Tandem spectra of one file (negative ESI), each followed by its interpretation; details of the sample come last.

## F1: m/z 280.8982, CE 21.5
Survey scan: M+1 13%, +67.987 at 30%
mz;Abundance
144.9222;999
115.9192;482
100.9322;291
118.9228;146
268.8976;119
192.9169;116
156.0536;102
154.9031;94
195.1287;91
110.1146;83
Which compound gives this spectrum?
Likely inorganic or metal-containing ion. Estimated probability 0.80. Elutes at 1844 s.

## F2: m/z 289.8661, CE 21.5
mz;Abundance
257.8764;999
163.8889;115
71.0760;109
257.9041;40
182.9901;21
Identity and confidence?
Likely inorganic or metal-containing ion. A better scan would help confirm this. Estimated probability 0.78. Elutes at 1845 s.

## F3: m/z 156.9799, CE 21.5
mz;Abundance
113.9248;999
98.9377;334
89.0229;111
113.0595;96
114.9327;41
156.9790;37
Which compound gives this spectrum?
Likely inorganic or metal-containing ion. Estimated probability 0.80. Elutes at 1845 s.

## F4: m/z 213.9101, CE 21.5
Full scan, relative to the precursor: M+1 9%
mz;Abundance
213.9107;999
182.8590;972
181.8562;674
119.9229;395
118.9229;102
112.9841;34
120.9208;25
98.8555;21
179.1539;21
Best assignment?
Likely inorganic or metal-containing ion. Estimated probability 0.80. Elutes at 1846 s.

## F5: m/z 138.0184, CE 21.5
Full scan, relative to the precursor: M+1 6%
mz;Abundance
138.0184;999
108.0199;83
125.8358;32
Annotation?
Likely inorganic or metal-containing ion. A better scan would help confirm this. Estimated probability 0.78. Elutes at 1846 s.

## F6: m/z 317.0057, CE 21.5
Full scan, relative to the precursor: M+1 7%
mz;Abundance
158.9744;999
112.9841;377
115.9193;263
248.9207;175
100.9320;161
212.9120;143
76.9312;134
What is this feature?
Likely inorganic or metal-containing ion. Estimated probability 0.80. Elutes at 1846 s.

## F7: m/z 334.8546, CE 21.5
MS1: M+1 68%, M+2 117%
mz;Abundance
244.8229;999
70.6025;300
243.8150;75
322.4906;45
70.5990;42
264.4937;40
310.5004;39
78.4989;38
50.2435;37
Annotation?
Likely inorganic or metal-containing ion. A better scan would help confirm this. Estimated probability 0.78. Elutes at 1846 s.

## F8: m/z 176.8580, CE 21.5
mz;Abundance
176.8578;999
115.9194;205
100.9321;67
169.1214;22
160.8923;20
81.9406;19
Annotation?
Likely inorganic or metal-containing ion. A better scan would help confirm this. Estimated probability 0.78. Elutes at 1847 s.

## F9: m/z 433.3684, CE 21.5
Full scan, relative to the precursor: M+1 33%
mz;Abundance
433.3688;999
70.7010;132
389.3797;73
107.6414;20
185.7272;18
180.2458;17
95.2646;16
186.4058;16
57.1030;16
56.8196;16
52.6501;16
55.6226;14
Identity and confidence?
Ion formula C28H49O3-; adduct and structure open. A better scan would help confirm this. Elutes at 1847 s.

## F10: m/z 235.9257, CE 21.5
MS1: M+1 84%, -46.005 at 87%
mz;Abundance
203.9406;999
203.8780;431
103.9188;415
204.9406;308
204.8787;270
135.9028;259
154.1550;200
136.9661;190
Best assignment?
Likely inorganic or metal-containing ion. Estimated probability 0.80. Elutes at 1848 s.

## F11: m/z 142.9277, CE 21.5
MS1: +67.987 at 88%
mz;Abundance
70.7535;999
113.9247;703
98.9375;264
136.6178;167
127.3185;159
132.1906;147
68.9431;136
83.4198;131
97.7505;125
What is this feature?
Likely inorganic or metal-containing ion. A better scan would help confirm this. Estimated probability 0.78. Elutes at 1848 s.

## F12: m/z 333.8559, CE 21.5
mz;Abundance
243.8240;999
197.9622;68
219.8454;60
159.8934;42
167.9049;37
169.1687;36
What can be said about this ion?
Likely inorganic or metal-containing ion. A better scan would help confirm this. Estimated probability 0.78. Elutes at 1849 s.

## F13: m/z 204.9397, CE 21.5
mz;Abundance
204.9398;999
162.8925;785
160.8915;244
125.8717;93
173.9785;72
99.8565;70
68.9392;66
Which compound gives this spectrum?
Likely inorganic or metal-containing ion. Estimated probability 0.80. Elutes at 1849 s.

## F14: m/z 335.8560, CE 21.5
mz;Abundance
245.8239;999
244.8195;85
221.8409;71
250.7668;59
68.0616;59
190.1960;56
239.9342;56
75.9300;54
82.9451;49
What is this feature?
Likely inorganic or metal-containing ion. A better scan would help confirm this. Estimated probability 0.78. Elutes at 1849 s.

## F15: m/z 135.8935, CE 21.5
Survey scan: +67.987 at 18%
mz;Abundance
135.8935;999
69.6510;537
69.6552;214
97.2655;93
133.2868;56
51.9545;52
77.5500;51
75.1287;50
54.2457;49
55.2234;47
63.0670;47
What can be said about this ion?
Likely inorganic or metal-containing ion. A better scan would help confirm this. Estimated probability 0.78. Elutes at 1849 s.

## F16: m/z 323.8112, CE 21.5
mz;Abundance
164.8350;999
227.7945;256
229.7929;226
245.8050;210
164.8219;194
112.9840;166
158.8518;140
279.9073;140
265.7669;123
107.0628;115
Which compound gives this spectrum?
Likely inorganic or metal-containing ion. Estimated probability 0.80. Elutes at 1849 s.

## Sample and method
Organism: Solanum lycopersicum
Instrument: Thermo Q Exactive Plus Orbitrap
Study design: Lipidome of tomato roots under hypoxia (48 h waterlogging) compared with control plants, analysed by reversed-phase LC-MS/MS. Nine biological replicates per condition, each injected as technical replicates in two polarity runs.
Strain: Moneymaker
Material: roots
Extract: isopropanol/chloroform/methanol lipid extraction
Treatment: hypoxia (48 h waterlogging)
Method: C30 reversed phase, negative mode
Project: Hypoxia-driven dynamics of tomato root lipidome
